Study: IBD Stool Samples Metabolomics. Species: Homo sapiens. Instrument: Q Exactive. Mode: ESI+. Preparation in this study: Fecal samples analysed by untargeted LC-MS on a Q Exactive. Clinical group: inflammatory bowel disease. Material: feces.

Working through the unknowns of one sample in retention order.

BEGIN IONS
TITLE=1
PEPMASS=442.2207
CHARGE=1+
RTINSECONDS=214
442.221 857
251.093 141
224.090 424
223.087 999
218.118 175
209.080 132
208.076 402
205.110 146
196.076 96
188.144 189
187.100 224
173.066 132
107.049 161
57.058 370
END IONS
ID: Low-mass fragments fit 107.049 C7H7O+. No formula scored well. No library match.

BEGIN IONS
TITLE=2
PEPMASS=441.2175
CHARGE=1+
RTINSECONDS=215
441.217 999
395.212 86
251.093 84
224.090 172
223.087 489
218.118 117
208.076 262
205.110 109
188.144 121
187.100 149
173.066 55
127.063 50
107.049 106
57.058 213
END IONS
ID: Tentative composition C28H29N2O3+. Estimated probability 0.62.
Fragment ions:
- 107.049: C7H7O+
- 187.100: C12H13NO+•
- 188.144: C13H18N+
- 205.110: C12H15NO2+•
- 208.076: C14H10NO+
- 218.118: C13H16NO2+
- 223.087: C14H11N2O+
- 395.212: C27H27N2O+ (loss of CH2O2)
- 441.217: precursor
Structure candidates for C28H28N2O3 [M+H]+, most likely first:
- O=C(COc1ccc(C2CCCCC2)cc1)NCc1ccc(-c2nc3ccccc3o2)cc1 (0.10)
- not listed (0.90)

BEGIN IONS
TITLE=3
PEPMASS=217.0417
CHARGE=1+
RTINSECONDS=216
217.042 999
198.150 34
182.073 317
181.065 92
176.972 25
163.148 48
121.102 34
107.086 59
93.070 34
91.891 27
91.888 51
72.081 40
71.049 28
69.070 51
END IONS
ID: Ion C13H10ClO+, likely [M+H]+ of C13H9ClO; structure open. Estimated probability 0.76.
Fragment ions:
- 181.065: C13H9O+ (loss of HCl)
- 182.073: C13H10O+•
- 217.042: precursor

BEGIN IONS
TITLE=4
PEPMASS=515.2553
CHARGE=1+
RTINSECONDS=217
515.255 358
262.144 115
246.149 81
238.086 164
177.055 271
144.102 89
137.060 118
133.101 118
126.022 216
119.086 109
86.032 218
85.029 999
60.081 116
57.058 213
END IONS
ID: Low-mass fragments fit 144.102 C7H14NO2+, 137.060 C8H9O2+, 133.101 C10H13+, 119.086 C9H11+, 85.029 C4H5O2+, 60.081 C3H10N+. Often a marker: 85.029 (the acylcarnitine marker); isomers are possible. Formula candidates: C26H40N2NaO5S+ 0.09. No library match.

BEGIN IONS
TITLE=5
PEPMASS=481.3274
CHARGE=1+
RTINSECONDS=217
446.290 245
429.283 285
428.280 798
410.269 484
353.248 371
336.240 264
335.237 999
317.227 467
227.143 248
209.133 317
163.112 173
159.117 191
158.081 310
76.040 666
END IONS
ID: Tentatively 7-oxo-glycodeoxycholate, CC(CCC(=O)NCC(=O)O)C1CCC2C3C(=O)CC4CC(O)CCC4(C)C3CC(O)C12C (C26H41NO6, [M+NH4]+). Estimated probability 0.62.
Fragment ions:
- 76.040: C2H6NO2+
- 158.081: C7H12NO3+
- 159.117: C12H15+
- 163.112: C11H15O+
- 209.133: C16H17+
- 227.143: C16H19O+
- 317.227: C24H29+
- 335.237: C24H31O+
- 353.248: C24H33O2+
- 410.269: C26H36NO3+ (loss of H9NO3)
- 428.280: C26H38NO4+ (loss of 2 H2O + NH3)
- 446.290: C26H40NO5+ (loss of H2O + NH3)
Structure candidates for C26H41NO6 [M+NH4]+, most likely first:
- 7-oxo-glycodeoxycholate, CC(CCC(=O)NCC(=O)O)C1CCC2C3C(=O)CC4CC(O)CCC4(C)C3CC(O)C12C (0.62)
- not listed (0.38)

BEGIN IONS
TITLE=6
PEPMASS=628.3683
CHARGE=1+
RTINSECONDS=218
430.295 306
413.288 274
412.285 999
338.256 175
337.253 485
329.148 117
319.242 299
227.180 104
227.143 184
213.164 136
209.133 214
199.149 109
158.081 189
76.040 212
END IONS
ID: Ion C32H54NO11+, likely [M+H]+ of C32H53NO11; structure open. Estimated probability 0.96.
Fragment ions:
- 76.040: C2H6NO2+
- 158.081: C7H12NO3+
- 199.149: C15H19+
- 209.133: C16H17+
- 213.164: C16H21+
- 227.143: C16H19O+
- 227.180: C17H23+
- 319.242: C24H31+
- 329.148: C15H23NO7+•
- 337.253: C24H33O+
- 430.295: C26H40NO4+
Structure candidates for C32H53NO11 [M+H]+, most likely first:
- CC(CCC(=O)NCC(=O)O)C1CCC2C3C(O)CC4CC(OC5OC(CO)C(O)C(O)C5O)CCC4(C)C3CC(O)C12C (in silico) (0.08)
- CC(CCC(=O)NCC(=O)O)C1CCC2C3C(O)CC4CC(O)CCC4(C)C3CC(OC3OC(CO)C(O)C(O)C3O)C12C (in silico) (0.03)
- not listed (0.89)

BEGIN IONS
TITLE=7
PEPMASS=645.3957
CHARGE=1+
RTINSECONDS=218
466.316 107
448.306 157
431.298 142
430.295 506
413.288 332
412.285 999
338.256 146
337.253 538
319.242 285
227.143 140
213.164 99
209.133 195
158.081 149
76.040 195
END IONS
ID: Ion C32H57N2O11+, likely [M+NH4]+ of C32H53NO11; structure open.

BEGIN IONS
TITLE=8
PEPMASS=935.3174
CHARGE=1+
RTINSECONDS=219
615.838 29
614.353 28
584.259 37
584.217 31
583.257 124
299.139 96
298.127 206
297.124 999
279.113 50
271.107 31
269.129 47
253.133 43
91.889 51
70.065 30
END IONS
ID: Ion C45H51N4O18+, likely [M+H]+ of C45H50N4O18; structure open. Estimated probability 0.83.
Fragment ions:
- 269.129: C16H17N2O2+
- 279.113: C17H15N2O2+
- 297.124: C17H17N2O3+
- 299.139: C17H19N2O3+

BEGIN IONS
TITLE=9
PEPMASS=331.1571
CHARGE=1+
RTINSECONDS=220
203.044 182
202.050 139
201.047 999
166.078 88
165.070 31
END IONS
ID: Likely 2-[4-[(4-chlorophenyl)-phenylmethyl]piperazin-1-yl]ethanol, OCCN1CCN(C(c2ccccc2)c2ccc(Cl)cc2)CC1 (C19H23ClN2O, [M+H]+). Estimated probability 0.74.
Fragment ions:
- 201.047: C13H10Cl+
Structure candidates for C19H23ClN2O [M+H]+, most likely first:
- 2-[4-[(4-chlorophenyl)-phenylmethyl]piperazin-1-yl]ethanol, OCCN1CCN(C(c2ccccc2)c2ccc(Cl)cc2)CC1 (0.74)
- not listed (0.26)

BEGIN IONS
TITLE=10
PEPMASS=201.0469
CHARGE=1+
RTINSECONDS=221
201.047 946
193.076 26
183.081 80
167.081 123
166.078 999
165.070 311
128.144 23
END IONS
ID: Tentatively 4-Chlorobenzhydrol, OC(c1ccccc1)c1ccc(Cl)cc1 (C13H11ClO, [M+H-H2O]+). Estimated probability 0.55.
Fragment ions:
- 165.070: C13H9+ (loss of HCl)
- 166.078: C13H10+•
- 201.047: precursor
Structure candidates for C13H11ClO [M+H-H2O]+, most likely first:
- 4-Chlorobenzhydrol, OC(c1ccccc1)c1ccc(Cl)cc1 (0.55)
- not listed (0.45)

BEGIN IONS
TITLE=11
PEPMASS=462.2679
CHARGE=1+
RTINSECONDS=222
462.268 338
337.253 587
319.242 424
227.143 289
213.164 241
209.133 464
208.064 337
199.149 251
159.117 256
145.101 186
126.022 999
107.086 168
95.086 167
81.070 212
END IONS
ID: Tentative composition C26H40NO4S+. Estimated probability 0.64.
Fragment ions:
- 81.070: C6H9+
- 95.086: C7H11+
- 107.086: C8H11+
- 126.022: C2H8NO3S+
- 145.101: C11H13+
- 159.117: C12H15+
- 199.149: C15H19+
- 208.064: C7H14NO4S+
- 209.133: C16H17+
- 213.164: C16H21+
- 227.143: C16H19O+
- 319.242: C24H31+
- 337.253: C24H33O+
- 462.268: precursor

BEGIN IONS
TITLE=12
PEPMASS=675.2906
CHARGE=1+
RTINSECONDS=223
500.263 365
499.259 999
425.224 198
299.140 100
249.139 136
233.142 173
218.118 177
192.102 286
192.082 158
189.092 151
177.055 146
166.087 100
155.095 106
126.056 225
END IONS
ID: Mass differences fit C6H8O6 to 499.259. Low-mass fragments fit 166.087 C9H12NO2+, 126.056 C6H8NO2+. No formula scored well. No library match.

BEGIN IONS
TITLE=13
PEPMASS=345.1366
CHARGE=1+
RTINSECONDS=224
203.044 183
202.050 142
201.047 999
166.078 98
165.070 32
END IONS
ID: Likely De(carboxymethoxy) cetirizine acetic acid, O=C(O)CN1CCN(C(c2ccccc2)c2ccc(Cl)cc2)CC1 (C19H21ClN2O2, [M+H]+). Estimated probability 0.77.
Fragment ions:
- 201.047: C13H10Cl+
Structure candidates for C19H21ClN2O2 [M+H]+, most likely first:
- De(carboxymethoxy) cetirizine acetic acid, O=C(O)CN1CCN(C(c2ccccc2)c2ccc(Cl)cc2)CC1 (0.77)
- not listed (0.23)

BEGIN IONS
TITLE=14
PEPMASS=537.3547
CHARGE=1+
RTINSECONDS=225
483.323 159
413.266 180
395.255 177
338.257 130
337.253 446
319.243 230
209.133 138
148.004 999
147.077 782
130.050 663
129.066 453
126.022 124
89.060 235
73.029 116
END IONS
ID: Tentative composition C29H49N2O7+. The call may need more than this one scan. Estimated probability 0.78.
Fragment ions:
- 73.029: C3H5O2+
- 129.066: C5H9N2O2+
- 130.050: C5H8NO3+
- 147.077: C5H11N2O3+
- 209.133: C16H17+
- 395.255: C21H35N2O5+
- 413.266: C21H37N2O6+
- 483.323: C29H43N2O4+ (loss of 3 H2O)

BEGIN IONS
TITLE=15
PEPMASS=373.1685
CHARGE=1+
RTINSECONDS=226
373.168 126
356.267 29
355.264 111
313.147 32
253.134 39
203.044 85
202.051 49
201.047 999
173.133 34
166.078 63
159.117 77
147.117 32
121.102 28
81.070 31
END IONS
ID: Tentative composition C21H26ClN2O2+. Estimated probability 0.54.
Fragment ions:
- 159.117: C12H15+
- 201.047: C13H10Cl+
- 373.168: precursor

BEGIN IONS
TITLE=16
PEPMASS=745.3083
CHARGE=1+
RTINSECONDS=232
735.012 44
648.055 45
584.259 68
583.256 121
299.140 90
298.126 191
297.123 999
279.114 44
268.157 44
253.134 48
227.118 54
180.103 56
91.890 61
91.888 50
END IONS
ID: Tentative composition C39H45N4O11+. Estimated probability 0.66.
Fragment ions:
- 180.103: C10H14NO2+
- 227.118: C14H15N2O+
- 253.134: C16H17N2O+
- 279.114: C17H15N2O2+
- 297.123: C17H17N2O3+
- 299.140: C17H19N2O3+
- 583.256: C33H35N4O6+

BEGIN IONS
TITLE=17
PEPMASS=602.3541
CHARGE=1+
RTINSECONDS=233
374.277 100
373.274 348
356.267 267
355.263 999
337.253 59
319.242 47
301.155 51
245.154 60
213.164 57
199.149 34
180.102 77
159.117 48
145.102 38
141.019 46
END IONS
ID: Composition C30H52NO11+; not identified further. Some main peaks are unassigned, so the spectrum may be mixed.

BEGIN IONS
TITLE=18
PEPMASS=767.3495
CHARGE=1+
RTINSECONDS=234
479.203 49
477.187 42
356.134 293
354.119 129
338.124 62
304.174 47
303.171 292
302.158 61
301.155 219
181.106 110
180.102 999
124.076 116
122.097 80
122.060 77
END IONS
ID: Ion C39H51N4O12+, likely [M+H]+ of C39H50N4O12; structure open. Estimated probability 0.80.
Fragment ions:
- 122.060: C7H8NO+
- 122.097: C8H12N+
- 124.076: C7H10NO+
- 180.102: C10H14NO2+
- 301.155: C17H21N2O3+
- 303.171: C17H23N2O3+
- 338.124: C16H20NO7+
- 354.119: C16H20NO8+
- 356.134: C16H22NO8+
- 477.187: C23H29N2O9+
- 479.203: C23H31N2O9+

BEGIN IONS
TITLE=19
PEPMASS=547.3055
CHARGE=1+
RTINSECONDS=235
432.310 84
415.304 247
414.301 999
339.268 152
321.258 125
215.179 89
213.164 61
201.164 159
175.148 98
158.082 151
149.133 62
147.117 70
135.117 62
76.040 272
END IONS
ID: Composition C26H47N2O8S+; not identified further.

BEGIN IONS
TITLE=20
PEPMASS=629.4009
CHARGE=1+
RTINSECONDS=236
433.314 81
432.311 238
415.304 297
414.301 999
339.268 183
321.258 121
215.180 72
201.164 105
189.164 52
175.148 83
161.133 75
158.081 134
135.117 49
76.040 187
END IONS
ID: Ion C32H57N2O10+, likely [M+NH4]+ of C32H53NO10; structure open.

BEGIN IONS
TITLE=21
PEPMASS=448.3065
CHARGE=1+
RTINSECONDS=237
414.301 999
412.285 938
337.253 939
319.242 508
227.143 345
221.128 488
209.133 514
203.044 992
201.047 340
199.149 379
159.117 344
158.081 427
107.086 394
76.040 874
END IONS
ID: Composition C26H42NO5+; not identified further. Likely class: Steroids and steroid derivatives. Estimated probability 1.00.
Fragment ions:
- 76.040: C2H6NO2+
- 107.086: C8H11+
- 158.081: C7H12NO3+
- 159.117: C12H15+
- 199.149: C15H19+
- 209.133: C16H17+
- 227.143: C16H19O+
- 319.242: C24H31+
- 337.253: C24H33O+
- 412.285: C26H38NO3+ (loss of 2 H2O)

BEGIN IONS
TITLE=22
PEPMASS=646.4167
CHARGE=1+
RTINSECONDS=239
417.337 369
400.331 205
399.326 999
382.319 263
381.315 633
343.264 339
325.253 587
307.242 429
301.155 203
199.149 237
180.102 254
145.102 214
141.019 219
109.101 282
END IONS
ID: Composition C33H60NO11+; not identified further. Likely class: Steroids and steroid derivatives. A better scan would help confirm this. Estimated probability 0.96.
Fragment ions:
- 109.101: C8H13+
- 141.019: C6H5O4+
- 145.102: C11H13+
- 180.102: C10H14NO2+
- 199.149: C15H19+
- 307.242: C23H31+
- 325.253: C23H33O+
- 343.264: C23H35O2+
- 417.337: C27H45O3+

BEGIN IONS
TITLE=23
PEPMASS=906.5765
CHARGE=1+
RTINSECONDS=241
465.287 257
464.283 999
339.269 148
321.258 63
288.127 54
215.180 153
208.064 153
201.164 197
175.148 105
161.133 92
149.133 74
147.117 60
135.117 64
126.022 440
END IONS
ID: Low-mass fragments fit 161.133 C12H17+, 149.133 C11H17+, 147.117 C11H15+, 135.117 C10H15+. No formula scored well. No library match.

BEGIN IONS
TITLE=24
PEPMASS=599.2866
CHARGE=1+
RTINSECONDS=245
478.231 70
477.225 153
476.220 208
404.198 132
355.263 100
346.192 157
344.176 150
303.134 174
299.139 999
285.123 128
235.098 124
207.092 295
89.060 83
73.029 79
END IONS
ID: Ion C34H39N4O6+, likely [M+H]+ of C34H38N4O6; structure open. Estimated probability 0.72.
Fragment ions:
- 73.029: C3H5O2+
- 207.092: C14H11N2+
- 235.098: C14H11N4+
- 285.123: C16H17N2O3+
- 299.139: C17H19N2O3+
- 303.134: C16H19N2O4+
- 344.176: C22H22N3O+
- 346.192: C22H24N3O+
- 404.198: C24H26N3O3+
- 477.225: C27H31N3O5+•
Structure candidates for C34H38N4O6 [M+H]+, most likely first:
- CN1CCC23c4c5ccc(O)c4OC2C(=NN=C2CCC4(O)C6Cc7ccc(O)c8c7C4(CCN6C)C2O8)CCC3(O)C1C5 (0.30)
- C=CC1=C(C)C(=O)NC1=Cc1[nH]c(Cc2[nH]c(C=C3NC(=O)C(C)=C3C=C)c(C)c2CCC(=O)OC)c(CCC(=O)O)c1C (0.05)
- C=CC1=C(C)C(=Cc2[nH]c(Cc3[nH]c(C=C4NC(=O)C(C)=C4C=C)c(C)c3CCC(=O)OC)c(CCC(=O)O)c2C)NC1=O (0.05)
- C=CC1=C(C)C(=Cc2[nH]c(Cc3[nH]c(C=C4NC(=O)C(C=C)=C4C)c(C)c3CCC(=O)OC)c(CCC(=O)O)c2C)NC1=O (0.04)
- not listed (0.56)

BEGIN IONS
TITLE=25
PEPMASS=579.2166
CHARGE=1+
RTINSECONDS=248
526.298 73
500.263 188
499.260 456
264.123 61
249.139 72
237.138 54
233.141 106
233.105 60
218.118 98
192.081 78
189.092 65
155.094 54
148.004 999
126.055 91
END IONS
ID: Mass differences fit SO3 to 499.260. Low-mass fragments fit 126.055 C6H8NO2+. No formula scored well. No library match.

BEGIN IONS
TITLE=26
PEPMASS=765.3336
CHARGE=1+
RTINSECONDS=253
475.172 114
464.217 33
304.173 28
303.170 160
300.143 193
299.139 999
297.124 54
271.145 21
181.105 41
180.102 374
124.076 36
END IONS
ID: Ion C39H49N4O12+, likely [M+H]+ of C39H48N4O12; structure open. Estimated probability 0.74.
Fragment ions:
- 180.102: C10H14NO2+
- 297.124: C17H17N2O3+
- 299.139: C17H19N2O3+
- 303.170: C17H23N2O3+
- 475.172: C23H27N2O9+

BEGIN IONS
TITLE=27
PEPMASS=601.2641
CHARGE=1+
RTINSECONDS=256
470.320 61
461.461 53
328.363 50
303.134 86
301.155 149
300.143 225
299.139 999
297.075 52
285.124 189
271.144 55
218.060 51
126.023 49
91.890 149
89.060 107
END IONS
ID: Ion C33H37N4O7+, likely [M+H]+ of C33H36N4O7; structure open. Estimated probability 0.89.
Fragment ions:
- 218.060: C15H8NO+
- 271.144: C16H19N2O2+
- 285.124: C16H17N2O3+
- 299.139: C17H19N2O3+
- 301.155: C17H21N2O3+
- 303.134: C16H19N2O4+
Structure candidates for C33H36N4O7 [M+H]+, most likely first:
- C=CC1=C(C)C(=Cc2[nH]c(Cc3[nH]c(C=C4NC(=O)C(C)=C4C=C)c(C)c3CCC(=O)O)c(CCC(=O)O)c2C)[NH+]([O-])C1=O (0.05)
- C=CC1=C(C)C(=Cc2[nH]c(Cc3[nH]c(C4OC45NC(=O)C(C)=C5C=C)c(C)c3CCC(=O)O)c(CCC(=O)O)c2C)NC1=O (0.04)
- C=CC1=C(C)C(=Cc2[nH]c(Cc3[nH]c(C=C4NC(=O)C(C)=C4C4CO4)c(C)c3CCC(=O)O)c(CCC(=O)O)c2C)NC1=O (in silico) (0.04)
- not listed (0.87)

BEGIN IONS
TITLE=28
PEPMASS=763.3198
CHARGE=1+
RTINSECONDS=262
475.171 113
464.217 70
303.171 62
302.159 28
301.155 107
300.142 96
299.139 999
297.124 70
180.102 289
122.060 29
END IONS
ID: Tentative composition C39H47N4O12+. Estimated probability 0.61.
Fragment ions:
- 180.102: C10H14NO2+
- 297.124: C17H17N2O3+
- 299.139: C17H19N2O3+
- 301.155: C17H21N2O3+
- 303.171: C17H23N2O3+
- 464.217: C26H30N3O5+
- 475.171: C23H27N2O9+

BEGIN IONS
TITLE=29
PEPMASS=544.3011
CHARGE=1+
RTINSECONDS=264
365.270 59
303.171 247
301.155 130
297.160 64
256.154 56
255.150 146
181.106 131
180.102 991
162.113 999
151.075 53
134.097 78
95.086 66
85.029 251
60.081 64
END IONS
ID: Low-mass fragments fit 162.113 C7H16NO3+, 134.097 C9H12N+, 95.086 C7H11+, 85.029 C4H5O2+, 60.081 C3H10N+. Often a marker: 85.029 (the acylcarnitine marker); isomers are possible. No formula scored well. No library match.
